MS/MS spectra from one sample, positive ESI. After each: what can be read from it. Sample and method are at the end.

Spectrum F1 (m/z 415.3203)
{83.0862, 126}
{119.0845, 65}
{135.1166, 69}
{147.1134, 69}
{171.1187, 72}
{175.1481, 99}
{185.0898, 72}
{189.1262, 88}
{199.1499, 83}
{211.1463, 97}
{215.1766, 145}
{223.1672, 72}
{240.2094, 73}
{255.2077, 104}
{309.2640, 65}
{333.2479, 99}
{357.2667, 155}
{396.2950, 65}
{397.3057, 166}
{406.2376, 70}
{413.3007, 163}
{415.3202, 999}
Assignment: Ion formula probably C27H43O3+. Retention time: 6.7 min.

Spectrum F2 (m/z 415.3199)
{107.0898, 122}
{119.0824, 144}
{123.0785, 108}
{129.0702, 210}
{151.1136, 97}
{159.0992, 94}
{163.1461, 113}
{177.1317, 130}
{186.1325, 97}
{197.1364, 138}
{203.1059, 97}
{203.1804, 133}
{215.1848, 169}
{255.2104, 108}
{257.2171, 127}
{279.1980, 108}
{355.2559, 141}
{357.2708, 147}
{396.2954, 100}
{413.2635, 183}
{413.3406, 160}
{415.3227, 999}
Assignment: Ion formula probably C27H43O3+. Retention time: 6.7 min.

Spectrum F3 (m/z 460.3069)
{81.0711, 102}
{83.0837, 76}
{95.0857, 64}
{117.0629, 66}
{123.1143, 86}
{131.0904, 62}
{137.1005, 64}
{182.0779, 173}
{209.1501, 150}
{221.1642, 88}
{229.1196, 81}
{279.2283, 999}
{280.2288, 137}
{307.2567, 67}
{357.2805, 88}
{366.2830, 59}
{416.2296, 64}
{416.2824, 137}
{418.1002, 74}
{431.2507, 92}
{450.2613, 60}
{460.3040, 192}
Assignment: Fragments with one fitting formula: 95.0857 C7H11+, 83.0837 C6H11+. Retention time: 6.7 min.

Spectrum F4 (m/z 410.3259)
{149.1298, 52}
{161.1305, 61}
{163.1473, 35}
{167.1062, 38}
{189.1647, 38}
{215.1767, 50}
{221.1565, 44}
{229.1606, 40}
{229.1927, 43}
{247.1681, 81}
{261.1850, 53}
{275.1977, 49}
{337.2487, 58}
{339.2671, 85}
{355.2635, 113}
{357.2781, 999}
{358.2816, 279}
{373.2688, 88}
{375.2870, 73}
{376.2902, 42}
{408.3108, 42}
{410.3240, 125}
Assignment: [M+NH4]+ of C24H40O4; probably ChenoDeoxyCholic acid, CC(CCC(=O)O)C1CCC2C3C(O)CC4CC(O)CCC4(C)C3CCC12C or a near isomer. Retention time: 6.8 min.
Fragment ions: 161.1305 C12H17+ | 215.1767 C16H23+ | 339.2671 C24H35O+ loss of H9NO3 | 357.2781 C24H37O2+ loss of 2 H2O + NH3 | 375.2870 C24H39O3+ loss of H2O + NH3 | 410.3240 C24H44NO4+ precursor
Possible structures for C24H40O4 [M+NH4]+ (probability): 30% Deoxycholic acid, CC(CCC(=O)O)C1CCC2C3CCC4CC(O)CCC4(C)C3CC(O)C12C | 9% ChenoDeoxyCholic acid, CC(CCC(=O)O)C1CCC2C3C(O)CC4CC(O)CCC4(C)C3CCC12C | 9% Hyodeoxycholic acid, CC(CCC(=O)O)C1CCC2C3CC(O)C4CC(O)CCC4(C)C3CCC12C | 5% CC(CCC(=O)O)C1CCC2C3CCC4CC(O)CCC4(C)C3C(O)CC12C | 47% other

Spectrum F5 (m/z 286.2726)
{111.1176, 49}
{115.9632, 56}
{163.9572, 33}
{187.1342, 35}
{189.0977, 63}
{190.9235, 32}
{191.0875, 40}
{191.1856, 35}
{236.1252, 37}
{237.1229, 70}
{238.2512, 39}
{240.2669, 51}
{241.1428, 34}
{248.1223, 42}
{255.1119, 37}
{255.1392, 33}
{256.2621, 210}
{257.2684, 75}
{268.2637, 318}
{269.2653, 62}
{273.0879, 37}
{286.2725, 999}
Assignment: Likely formula C17H35NO2 ([M+H]+, ion C17H36NO2+). Retention time: 6.8 min.
Fragment ions: 111.1176 C8H15+ | 238.2512 C16H32N+ loss of CH4O2 | 240.2669 C16H34N+ loss of CH2O2 | 256.2621 C16H34NO+ loss of CH2O | 268.2637 C17H34NO+ loss of H2O | 286.2725 C17H36NO2+ precursor

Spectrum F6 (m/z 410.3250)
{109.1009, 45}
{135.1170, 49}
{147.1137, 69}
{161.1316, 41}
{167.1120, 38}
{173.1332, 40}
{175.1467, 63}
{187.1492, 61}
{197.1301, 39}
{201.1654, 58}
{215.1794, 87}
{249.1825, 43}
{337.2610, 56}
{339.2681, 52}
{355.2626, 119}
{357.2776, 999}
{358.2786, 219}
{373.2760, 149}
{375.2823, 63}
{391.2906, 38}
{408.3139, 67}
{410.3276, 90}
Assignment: [M+NH4]+ of C24H40O4; probably ChenoDeoxyCholic acid, CC(CCC(=O)O)C1CCC2C3C(O)CC4CC(O)CCC4(C)C3CCC12C or a near isomer. Retention time: 6.8 min.
Fragment ions: 109.1009 C8H13+ | 135.1170 C10H15+ | 161.1316 C12H17+ | 175.1467 C13H19+ | 215.1794 C16H23+ | 249.1825 C16H25O2+ | 339.2681 C24H35O+ loss of H9NO3 | 357.2776 C24H37O2+ loss of 2 H2O + NH3 | 410.3276 C24H44NO4+ precursor
Possible structures for C24H40O4 [M+NH4]+ (probability): 30% Deoxycholic acid, CC(CCC(=O)O)C1CCC2C3CCC4CC(O)CCC4(C)C3CC(O)C12C | 9% ChenoDeoxyCholic acid, CC(CCC(=O)O)C1CCC2C3C(O)CC4CC(O)CCC4(C)C3CCC12C | 9% Hyodeoxycholic acid, CC(CCC(=O)O)C1CCC2C3CC(O)C4CC(O)CCC4(C)C3CCC12C | 5% CC(CCC(=O)O)C1CCC2C3CCC4CC(O)CCC4(C)C3C(O)CC12C | 47% other

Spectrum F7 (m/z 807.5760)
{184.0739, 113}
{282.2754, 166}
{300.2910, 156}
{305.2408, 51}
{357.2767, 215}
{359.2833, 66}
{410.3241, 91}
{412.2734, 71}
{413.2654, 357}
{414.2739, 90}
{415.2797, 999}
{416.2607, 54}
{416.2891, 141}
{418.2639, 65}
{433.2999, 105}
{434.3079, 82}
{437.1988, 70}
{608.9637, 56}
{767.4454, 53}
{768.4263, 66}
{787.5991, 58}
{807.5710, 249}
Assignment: Ion formula probably C48H80NaO8+. Retention time: 6.8 min.
Fragment ions: 305.2408 C18H34NaO2+ | 807.5710 C48H80NaO8+ precursor

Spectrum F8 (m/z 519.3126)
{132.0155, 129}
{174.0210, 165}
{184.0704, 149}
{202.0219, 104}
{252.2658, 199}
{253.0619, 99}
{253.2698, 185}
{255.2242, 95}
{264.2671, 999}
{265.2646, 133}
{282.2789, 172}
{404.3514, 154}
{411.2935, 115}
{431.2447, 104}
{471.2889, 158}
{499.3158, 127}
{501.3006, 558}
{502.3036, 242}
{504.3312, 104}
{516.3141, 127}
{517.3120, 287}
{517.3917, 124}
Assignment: Losses from the precursor: H2O to 501.3006. Retention time: 6.8 min.

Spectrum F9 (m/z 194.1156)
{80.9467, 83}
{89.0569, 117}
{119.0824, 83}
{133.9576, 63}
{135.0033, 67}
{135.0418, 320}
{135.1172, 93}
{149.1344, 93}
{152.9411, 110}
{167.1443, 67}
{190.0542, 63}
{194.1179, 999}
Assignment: Composition C11H16NO2+; not identified further. A better scan would help confirm this. Retention time: 6.9 min.

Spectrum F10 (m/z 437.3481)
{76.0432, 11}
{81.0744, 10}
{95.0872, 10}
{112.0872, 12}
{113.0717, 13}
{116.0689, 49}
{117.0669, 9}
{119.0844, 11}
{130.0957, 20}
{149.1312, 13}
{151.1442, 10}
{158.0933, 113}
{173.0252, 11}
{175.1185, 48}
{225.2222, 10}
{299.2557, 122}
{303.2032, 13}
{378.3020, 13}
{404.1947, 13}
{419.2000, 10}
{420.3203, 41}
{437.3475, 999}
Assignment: Likely formula C24H44N4O3 ([M+H]+, ion C24H45N4O3+). Likely class: Carboxylic acids and derivatives. Retention time: 6.9 min.
Fragment ions: 112.0872 C5H10N3+ | 113.0717 C5H9N2O+ | 117.0669 C4H9N2O2+ | 119.0844 C9H11+ | 130.0957 C5H12N3O+ | 149.1312 C11H17+ | 175.1185 C6H15N4O2+ | 225.2222 C15H29O+ | 299.2557 C18H35O3+ | 378.3020 C23H40NO3+ loss of CH5N3 | 420.3203 C24H42N3O3+ loss of NH3 | 437.3475 C24H45N4O3+ precursor

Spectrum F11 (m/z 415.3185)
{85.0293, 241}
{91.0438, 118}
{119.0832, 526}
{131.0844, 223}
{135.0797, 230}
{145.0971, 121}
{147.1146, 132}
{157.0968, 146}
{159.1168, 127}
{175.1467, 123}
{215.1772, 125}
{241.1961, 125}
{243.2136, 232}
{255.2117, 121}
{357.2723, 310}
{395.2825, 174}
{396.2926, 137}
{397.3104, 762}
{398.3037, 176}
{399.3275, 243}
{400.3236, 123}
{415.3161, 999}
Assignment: Composition C27H43O3+; not identified further. Retention time: 6.9 min.

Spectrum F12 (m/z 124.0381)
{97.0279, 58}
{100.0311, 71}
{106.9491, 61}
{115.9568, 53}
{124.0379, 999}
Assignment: Ion formula probably C6H6NO2+. A better scan would help confirm this. Retention time: 6.9 min.

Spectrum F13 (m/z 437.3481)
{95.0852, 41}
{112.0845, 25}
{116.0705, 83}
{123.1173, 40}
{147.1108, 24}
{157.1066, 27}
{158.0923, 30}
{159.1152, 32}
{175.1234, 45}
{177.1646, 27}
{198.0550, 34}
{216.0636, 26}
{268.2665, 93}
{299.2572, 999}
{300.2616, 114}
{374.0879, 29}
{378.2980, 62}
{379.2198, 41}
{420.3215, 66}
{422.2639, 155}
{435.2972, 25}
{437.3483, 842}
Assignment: Probably FA 18:2 amide of arginine, C24H44N4O3, as [M+H]+. Retention time: 6.9 min.
Fragment ions: 95.0852 C7H11+ | 116.0705 C5H10NO2+ | 123.1173 C9H15+ | 175.1234 C11H15N2+ | 299.2572 C18H35O3+ | 378.2980 C23H40NO3+ loss of CH5N3 | 420.3215 C24H42N3O3+ loss of NH3 | 437.3483 C24H45N4O3+ precursor

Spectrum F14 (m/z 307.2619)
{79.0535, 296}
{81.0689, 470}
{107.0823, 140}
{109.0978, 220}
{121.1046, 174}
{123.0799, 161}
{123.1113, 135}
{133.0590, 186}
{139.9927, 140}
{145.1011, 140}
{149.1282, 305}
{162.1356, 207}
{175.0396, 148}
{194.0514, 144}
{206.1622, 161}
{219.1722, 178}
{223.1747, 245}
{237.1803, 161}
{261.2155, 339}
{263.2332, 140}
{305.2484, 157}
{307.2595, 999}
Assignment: Composition C20H35O2+; not identified further. A better scan would help confirm this. Some main peaks are unassigned, so the spectrum may be mixed. Retention time: 6.9 min.

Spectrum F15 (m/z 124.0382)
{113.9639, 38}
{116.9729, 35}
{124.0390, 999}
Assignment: Ion formula probably C6H6NO2+. A better scan would help confirm this. Retention time: 6.9 min.

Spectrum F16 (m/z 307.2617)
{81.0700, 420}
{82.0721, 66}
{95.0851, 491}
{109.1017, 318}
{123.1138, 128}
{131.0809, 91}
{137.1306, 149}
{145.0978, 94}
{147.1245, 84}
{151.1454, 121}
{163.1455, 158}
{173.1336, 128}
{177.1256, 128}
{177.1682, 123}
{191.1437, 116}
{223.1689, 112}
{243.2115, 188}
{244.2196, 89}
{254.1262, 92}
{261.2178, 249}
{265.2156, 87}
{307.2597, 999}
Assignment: Probably FA 18:3 ethyl ester, C20H34O2, as [M+H]+. Retention time: 7.0 min.
Fragment ions: 81.0700 C6H9+ | 95.0851 C7H11+ | 109.1017 C8H13+ | 137.1306 C10H17+ | 177.1256 C12H17O+ | 191.1437 C13H19O+ | 223.1689 C14H23O2+ loss of C6H12 | 243.2115 C18H27+ loss of C2H8O2 | 261.2178 C18H29O+ loss of C2H6O | 265.2156 C17H29O2+ loss of C3H6 | 307.2597 C20H35O2+ precursor

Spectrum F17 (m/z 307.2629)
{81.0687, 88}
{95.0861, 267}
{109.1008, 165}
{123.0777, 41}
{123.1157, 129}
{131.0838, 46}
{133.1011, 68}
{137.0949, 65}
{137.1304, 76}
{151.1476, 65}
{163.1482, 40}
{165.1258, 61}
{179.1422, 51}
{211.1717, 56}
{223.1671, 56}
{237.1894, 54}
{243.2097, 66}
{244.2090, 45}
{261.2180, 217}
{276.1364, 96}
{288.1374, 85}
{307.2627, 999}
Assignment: Probably FA 18:3 ethyl ester, C20H34O2, as [M+H]+. Retention time: 7.0 min.
Fragment ions: 81.0687 C6H9+ | 95.0861 C7H11+ | 109.1008 C8H13+ | 123.1157 C9H15+ | 131.0838 C10H11+ | 133.1011 C10H13+ | 137.0949 C9H13O+ | 137.1304 C10H17+ | 151.1476 C11H19+ | 163.1482 C12H19+ | 165.1258 C11H17O+ | 179.1422 C12H19O+ | 223.1671 C14H23O2+ loss of C6H12 | 243.2097 C18H27+ loss of C2H8O2 | 261.2180 C18H29O+ loss of C2H6O | 307.2627 C20H35O2+ precursor

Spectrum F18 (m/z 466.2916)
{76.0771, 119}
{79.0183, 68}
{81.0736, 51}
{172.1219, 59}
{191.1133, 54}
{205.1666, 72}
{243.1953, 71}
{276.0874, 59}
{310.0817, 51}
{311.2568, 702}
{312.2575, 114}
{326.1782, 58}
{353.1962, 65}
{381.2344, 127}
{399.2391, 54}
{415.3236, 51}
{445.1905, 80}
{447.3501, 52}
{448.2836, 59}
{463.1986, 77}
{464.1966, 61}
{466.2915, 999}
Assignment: A weak lead: LPE 17:1, C22H44NO7P, [M+H]+. A better scan would help confirm this. Retention time: 7.0 min.
Fragment ions: 79.0183 C5H3O+ | 243.1953 C14H27O3+ | 311.2568 C19H35O3+ | 448.2836 C22H43NO6P+ loss of H2O | 466.2915 C22H45NO7P+ precursor

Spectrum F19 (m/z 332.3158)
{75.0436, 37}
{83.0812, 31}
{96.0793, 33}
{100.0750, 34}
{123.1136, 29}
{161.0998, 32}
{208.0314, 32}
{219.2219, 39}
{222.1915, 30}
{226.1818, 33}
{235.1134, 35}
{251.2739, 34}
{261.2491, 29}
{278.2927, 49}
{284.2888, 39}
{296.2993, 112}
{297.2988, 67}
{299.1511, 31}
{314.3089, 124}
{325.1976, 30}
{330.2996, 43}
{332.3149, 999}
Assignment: Ion formula probably C19H42NO3+. A better scan would help confirm this. Retention time: 7.0 min.

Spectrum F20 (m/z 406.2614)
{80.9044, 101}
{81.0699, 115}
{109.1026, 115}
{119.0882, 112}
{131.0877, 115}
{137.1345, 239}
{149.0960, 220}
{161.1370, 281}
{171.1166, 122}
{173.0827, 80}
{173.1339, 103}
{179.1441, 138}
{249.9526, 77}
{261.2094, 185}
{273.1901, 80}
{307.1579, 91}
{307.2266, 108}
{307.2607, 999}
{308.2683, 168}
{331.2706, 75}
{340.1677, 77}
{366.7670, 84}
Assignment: Ion formula probably C20H40NO5S+. A better scan would help confirm this. Retention time: 7.0 min.
Fragment ions: 81.0699 C6H9+ | 119.0882 C6H15S+ | 131.0877 C7H15S+ | 149.0960 C10H13O+ | 171.1166 C13H15+ | 173.1339 C10H21S+ | 307.1579 C14H27O5S+ loss of C6H13N | 307.2607 C20H35O2+ loss of H5NO3S

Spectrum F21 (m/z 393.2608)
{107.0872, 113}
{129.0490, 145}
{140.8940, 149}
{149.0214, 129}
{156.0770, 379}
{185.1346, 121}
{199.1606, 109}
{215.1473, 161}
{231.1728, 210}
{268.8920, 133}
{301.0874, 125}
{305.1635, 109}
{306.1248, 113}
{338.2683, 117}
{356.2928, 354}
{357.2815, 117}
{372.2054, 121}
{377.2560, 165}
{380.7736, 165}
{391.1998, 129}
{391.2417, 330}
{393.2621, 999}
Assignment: Ion formula probably C21H38NaO5+. A better scan would help confirm this. Some main peaks are unassigned, so the spectrum may be mixed. Retention time: 7.0 min.

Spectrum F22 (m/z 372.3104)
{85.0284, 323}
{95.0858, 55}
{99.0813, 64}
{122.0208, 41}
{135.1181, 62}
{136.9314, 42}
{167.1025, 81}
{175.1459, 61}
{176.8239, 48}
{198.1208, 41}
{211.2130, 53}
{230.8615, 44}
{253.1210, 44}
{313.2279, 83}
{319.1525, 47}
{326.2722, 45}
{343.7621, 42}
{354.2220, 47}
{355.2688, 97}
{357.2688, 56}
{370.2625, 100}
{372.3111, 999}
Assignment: Ion formula probably C21H42NO4+. Retention time: 7.0 min.

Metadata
Organism: Mus musculus
Instrument: maXis
Preparation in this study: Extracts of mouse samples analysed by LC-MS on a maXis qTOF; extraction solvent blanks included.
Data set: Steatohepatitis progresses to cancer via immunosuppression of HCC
